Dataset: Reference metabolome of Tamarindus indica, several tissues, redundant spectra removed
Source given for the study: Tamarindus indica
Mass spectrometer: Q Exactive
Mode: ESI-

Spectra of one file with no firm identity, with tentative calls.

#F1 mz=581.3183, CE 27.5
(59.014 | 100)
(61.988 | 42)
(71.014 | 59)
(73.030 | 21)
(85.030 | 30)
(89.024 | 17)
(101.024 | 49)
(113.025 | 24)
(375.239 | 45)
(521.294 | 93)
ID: Best ion formula, uncertain: C27H49O13-. Confidence 0.51.
Assigned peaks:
  59.014 = C2H3O2-
  71.014 = C3H3O2-
  73.030 = C3H5O2-
  85.030 = C4H5O2-
  89.024 = C3H5O3-
  101.024 = C4H5O3-
  113.025 = C5H5O3-
  375.239 = C19H35O7-

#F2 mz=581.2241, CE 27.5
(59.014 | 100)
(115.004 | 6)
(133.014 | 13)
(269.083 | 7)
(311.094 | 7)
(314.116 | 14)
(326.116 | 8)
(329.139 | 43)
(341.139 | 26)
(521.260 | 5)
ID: Best ion formula, uncertain: C28H37O13-. Confidence 0.83.
Assigned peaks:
  59.014 = C2H3O2-
  115.004 = C4H3O4-
  133.014 = C4H5O5-
  269.083 = C16H13O4-
  314.116 = C18H18O5-•
  329.139 = C19H21O5-
  341.139 = C20H21O5-

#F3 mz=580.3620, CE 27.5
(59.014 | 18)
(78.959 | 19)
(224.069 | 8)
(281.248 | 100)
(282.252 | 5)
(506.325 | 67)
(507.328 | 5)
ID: Tentatively the lipid LPC 18:1 (C26H52NO7P, [M+CH3COO]-). Confidence 0.58.
Assigned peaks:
  59.014 = C2H3O2-
  78.959 = O3P-
  224.069 = C7H15NO5P-
  281.248 = C18H33O2-
  506.325 = C25H49NO7P- (loss of C3H6O2)

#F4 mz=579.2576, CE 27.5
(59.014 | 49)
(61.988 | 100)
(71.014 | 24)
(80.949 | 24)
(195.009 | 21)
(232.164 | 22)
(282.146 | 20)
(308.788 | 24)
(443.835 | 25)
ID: Fragments with one fitting formula: 71.014 C3H3O2-, 59.014 C2H3O2-. No formula scored well. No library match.

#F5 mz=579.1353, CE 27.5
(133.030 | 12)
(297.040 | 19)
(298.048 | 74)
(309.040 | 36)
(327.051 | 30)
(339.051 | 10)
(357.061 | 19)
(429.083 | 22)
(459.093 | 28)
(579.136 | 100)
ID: [M-H]- of C26H28O15; a weak lead is O=c1cc(-c2ccc(O)c(O)c2)oc2cc(O)c(C3OC(CO)C(O)C(O)C3OC3OC(CO)C(O)C3O)c(O)c12 or something close to it. Class: Flavonoids. Confidence 0.52.
Assigned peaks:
  133.030 = C8H5O2-
  297.040 = C16H9O6-
  298.048 = C16H10O6-•
  309.040 = C17H9O6-
  327.051 = C17H11O7-
  339.051 = C18H11O7-
  357.061 = C18H13O8-
  429.083 = C21H17O10- (loss of C5H10O5)
  459.093 = C22H19O11- (loss of C4H8O4)
  579.136 = C26H27O15- precursor

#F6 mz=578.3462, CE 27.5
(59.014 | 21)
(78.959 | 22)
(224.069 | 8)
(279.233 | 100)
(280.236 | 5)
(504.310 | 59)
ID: Tentatively the lipid LPC 18:2 (C26H50NO7P, [M+CH3COO]-). Confidence 0.50.
Assigned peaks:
  59.014 = C2H3O2-
  78.959 = O3P-
  224.069 = C7H15NO5P-
  279.233 = C18H31O2-
  504.310 = C25H47NO7P- (loss of C3H6O2)

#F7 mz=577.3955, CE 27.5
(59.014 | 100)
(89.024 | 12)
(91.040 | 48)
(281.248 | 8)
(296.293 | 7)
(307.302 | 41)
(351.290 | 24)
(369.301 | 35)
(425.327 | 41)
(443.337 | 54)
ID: Best ion formula, uncertain: C30H57O10-. Confidence 0.66.
Assigned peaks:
  59.014 = C2H3O2-
  89.024 = C3H5O3-
  91.040 = C3H7O3-
  281.248 = C18H33O2-
  307.302 = C21H39O-
  369.301 = C22H41O4-

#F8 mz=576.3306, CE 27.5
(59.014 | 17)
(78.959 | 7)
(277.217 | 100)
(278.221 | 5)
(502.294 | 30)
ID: C28H51NO9P-; most likely C26H48NO7P as [M+CH3COO]-. No structure assigned. Class: Glycerophospholipids. Confidence 0.85.
Assigned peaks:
  59.014 = C2H3O2-
  78.959 = O3P-
  277.217 = C18H29O2-
  502.294 = C25H45NO7P- (loss of C3H6O2)
